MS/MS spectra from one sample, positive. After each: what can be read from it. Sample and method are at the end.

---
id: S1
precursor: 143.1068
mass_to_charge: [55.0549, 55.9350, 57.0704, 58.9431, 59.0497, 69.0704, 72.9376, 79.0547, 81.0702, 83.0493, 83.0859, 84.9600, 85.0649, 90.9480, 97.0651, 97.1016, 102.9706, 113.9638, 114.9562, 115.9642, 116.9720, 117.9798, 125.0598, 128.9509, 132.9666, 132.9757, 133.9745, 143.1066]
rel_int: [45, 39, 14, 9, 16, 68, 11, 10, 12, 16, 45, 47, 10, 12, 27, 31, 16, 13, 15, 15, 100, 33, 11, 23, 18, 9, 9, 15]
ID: Likely formula C8H14O2 ([M+H]+, ion C8H15O2+). Some main peaks are unassigned, so the spectrum may be mixed. Eluted at 309 s.

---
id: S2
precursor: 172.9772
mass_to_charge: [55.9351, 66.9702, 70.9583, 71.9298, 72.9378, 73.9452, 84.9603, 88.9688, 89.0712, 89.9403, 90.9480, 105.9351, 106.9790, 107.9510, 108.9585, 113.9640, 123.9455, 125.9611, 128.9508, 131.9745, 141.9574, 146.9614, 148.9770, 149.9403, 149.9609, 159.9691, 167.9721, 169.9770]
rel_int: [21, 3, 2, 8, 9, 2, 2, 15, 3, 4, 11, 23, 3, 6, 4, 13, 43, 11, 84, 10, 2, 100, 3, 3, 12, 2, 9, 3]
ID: Likely inorganic or metal-containing ion. Eluted at 311 s.

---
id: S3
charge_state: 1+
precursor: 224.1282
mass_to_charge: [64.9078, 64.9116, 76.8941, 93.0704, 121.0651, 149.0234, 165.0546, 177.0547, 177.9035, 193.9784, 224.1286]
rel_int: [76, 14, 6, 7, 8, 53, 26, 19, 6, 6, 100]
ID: Best ion formula, uncertain: C12H18NO3+. The call may need more than this one scan. Some main peaks are unassigned, so the spectrum may be mixed. Eluted at 309 s.

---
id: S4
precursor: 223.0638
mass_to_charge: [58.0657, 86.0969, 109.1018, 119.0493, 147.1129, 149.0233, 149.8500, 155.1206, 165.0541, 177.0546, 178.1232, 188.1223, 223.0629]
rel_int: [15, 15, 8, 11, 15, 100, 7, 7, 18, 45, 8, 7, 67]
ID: By mass alone: 58.0657 C3H8N+. No confident formula. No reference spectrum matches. Eluted at 313 s.

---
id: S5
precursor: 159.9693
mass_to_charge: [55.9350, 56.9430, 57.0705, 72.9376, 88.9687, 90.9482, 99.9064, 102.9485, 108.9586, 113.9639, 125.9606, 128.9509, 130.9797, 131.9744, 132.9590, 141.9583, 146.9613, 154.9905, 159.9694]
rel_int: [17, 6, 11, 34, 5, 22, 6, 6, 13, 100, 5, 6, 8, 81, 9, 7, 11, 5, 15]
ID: Likely inorganic or metal-containing ion. Eluted at 310 s.

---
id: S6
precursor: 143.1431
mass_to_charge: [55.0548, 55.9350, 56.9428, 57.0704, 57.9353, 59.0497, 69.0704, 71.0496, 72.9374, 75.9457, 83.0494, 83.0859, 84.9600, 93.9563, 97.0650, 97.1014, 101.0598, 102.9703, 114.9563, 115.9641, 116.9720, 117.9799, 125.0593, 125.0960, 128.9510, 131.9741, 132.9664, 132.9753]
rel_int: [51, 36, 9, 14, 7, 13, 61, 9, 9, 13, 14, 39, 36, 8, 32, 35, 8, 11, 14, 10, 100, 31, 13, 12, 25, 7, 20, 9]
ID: Likely formula C9H18O ([M+H]+, ion C9H19O+). Some main peaks are unassigned, so the spectrum may be mixed. Eluted at 313 s.

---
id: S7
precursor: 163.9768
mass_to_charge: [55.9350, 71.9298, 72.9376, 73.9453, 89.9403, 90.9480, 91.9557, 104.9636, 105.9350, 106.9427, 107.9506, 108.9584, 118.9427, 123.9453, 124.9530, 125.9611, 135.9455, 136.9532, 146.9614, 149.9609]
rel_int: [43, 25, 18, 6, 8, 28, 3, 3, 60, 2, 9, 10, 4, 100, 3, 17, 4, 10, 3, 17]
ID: Likely inorganic or metal-containing ion. Eluted at 311 s.

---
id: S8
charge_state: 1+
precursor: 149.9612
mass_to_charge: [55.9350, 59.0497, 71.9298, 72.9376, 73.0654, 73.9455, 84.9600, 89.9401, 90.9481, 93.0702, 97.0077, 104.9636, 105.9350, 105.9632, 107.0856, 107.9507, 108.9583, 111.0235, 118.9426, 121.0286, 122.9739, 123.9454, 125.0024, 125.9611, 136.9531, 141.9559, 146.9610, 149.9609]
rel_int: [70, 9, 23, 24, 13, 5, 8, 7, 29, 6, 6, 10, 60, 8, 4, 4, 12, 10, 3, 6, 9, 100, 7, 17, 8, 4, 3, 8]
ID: Likely inorganic or metal-containing ion. Eluted at 308 s.

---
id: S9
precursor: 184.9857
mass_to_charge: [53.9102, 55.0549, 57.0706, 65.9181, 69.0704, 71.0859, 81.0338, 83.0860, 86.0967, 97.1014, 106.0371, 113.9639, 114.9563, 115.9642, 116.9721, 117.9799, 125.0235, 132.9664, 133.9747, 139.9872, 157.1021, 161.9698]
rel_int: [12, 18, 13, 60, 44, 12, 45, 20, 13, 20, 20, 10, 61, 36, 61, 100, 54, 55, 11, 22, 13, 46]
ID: Likely inorganic or metal-containing ion. A better scan would help confirm this. Eluted at 307 s.

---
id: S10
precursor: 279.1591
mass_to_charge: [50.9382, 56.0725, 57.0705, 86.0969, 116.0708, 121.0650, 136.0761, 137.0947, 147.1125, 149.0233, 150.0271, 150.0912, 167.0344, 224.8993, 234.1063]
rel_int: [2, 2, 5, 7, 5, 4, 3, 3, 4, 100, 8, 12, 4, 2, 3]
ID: Likely formula C16H22O4 ([M+H]+, ion C16H23O4+). Eluted at 314 s.
Assigned peaks: 149.0233 = C8H5O3+; 57.0705 = C4H9+
Structure candidates for C16H22O4 [M+H]+, most likely first: Diisobutyl phthalate, CC(C)COC(=O)c1ccccc1C(=O)OCC(C)C, p=0.23; Dibutyl phthalate, CCCCOC(=O)c1ccccc1C(=O)OCCCC, p=0.12; Octyl hydrogen phthalate, CCCCCCCCOC(=O)c1ccccc1C(=O)O, p=0.07; other, p=0.58

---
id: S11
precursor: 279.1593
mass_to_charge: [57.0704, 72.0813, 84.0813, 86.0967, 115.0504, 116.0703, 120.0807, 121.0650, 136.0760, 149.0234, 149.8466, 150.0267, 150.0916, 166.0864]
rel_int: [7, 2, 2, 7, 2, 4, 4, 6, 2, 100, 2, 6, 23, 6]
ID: Likely formula C16H22O4 ([M+H]+, ion C16H23O4+). Likely class: Benzene and substituted derivatives. Eluted at 307 s.
Assigned peaks: 149.0234 = C8H5O3+; 121.0650 = C8H9O+; 57.0704 = C4H9+
Structure candidates for C16H22O4 [M+H]+, most likely first: Dibutyl phthalate, CCCCOC(=O)c1ccccc1C(=O)OCCCC, p=0.33; Diisobutyl phthalate, CC(C)COC(=O)c1ccccc1C(=O)OCC(C)C, p=0.10; MEHP, CCCCC(CC)COC(=O)c1ccccc1C(=O)O, p=0.05; Octyl hydrogen phthalate, CCCCCCCCOC(=O)c1ccccc1C(=O)O, p=0.04; other, p=0.48

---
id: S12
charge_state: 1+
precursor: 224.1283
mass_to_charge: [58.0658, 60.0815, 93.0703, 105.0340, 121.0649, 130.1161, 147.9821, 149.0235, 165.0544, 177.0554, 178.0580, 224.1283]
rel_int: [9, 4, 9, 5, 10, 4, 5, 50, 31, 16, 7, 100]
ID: Best ion formula, uncertain: C12H18NO3+. The call may need more than this one scan. Eluted at 316 s.

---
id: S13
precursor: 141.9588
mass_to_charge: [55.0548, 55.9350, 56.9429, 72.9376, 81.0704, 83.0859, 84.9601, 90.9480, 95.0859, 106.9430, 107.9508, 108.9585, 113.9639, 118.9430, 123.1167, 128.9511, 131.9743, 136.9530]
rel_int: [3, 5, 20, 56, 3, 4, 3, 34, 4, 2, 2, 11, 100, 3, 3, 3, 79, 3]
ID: Likely inorganic or metal-containing ion. Eluted at 316 s.

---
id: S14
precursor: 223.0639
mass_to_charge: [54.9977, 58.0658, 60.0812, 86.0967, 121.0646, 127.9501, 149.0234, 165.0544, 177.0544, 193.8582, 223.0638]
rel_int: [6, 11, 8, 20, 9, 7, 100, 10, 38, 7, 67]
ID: By mass alone: 58.0658 C3H8N+. No confident formula. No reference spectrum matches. Eluted at 307 s.

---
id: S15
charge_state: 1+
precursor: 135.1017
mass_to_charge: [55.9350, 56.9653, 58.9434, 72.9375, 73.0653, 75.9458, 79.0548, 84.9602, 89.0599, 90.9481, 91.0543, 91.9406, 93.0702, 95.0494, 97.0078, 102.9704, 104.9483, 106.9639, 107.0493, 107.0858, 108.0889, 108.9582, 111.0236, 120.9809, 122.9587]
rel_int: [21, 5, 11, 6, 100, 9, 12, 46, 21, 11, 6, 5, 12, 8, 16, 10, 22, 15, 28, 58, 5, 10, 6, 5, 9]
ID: Likely formula C6H14O3 ([M+H]+, ion C6H15O3+). Some main peaks are unassigned, so the spectrum may be mixed. Eluted at 311 s.

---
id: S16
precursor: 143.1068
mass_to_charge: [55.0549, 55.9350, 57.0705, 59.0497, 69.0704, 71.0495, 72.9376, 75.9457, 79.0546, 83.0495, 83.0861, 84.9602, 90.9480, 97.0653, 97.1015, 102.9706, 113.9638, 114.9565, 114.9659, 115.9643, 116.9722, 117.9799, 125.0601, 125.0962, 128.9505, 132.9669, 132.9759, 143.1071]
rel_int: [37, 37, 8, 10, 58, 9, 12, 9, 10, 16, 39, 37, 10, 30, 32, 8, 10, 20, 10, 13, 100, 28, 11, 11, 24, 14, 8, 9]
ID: Likely formula C8H14O2 ([M+H]+, ion C8H15O2+). Some main peaks are unassigned, so the spectrum may be mixed. Eluted at 315 s.

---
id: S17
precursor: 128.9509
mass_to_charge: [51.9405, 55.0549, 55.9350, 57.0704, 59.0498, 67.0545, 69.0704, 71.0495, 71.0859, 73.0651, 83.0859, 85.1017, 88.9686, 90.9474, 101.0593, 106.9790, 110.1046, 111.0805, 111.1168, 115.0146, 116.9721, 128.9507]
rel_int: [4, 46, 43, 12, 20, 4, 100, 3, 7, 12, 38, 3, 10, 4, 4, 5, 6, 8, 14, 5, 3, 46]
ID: No confident formula. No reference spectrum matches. Eluted at 312 s.

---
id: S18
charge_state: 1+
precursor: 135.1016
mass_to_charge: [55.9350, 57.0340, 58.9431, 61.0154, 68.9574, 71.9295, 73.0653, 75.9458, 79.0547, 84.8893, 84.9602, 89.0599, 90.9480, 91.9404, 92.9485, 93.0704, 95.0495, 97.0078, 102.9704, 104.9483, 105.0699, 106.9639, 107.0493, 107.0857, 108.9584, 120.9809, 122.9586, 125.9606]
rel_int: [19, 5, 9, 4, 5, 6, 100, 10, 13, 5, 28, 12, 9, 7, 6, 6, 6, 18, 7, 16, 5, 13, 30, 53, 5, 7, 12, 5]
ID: Likely formula C6H14O3 ([M+H]+, ion C6H15O3+). Eluted at 317 s.

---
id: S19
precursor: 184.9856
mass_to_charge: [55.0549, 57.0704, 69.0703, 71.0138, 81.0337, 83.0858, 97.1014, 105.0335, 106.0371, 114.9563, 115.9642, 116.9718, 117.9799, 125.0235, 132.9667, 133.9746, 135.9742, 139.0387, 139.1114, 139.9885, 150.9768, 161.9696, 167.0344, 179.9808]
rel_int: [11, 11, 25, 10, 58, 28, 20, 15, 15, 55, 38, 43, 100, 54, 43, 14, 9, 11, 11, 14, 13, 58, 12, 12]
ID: No confident formula. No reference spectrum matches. Eluted at 314 s.

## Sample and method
Source: Pavona decussata
Mass spectrometer: ThermoTM Q-ExactiveTM mass spectrometer
Preparation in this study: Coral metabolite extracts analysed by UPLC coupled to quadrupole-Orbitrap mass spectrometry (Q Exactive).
Material: coral
Data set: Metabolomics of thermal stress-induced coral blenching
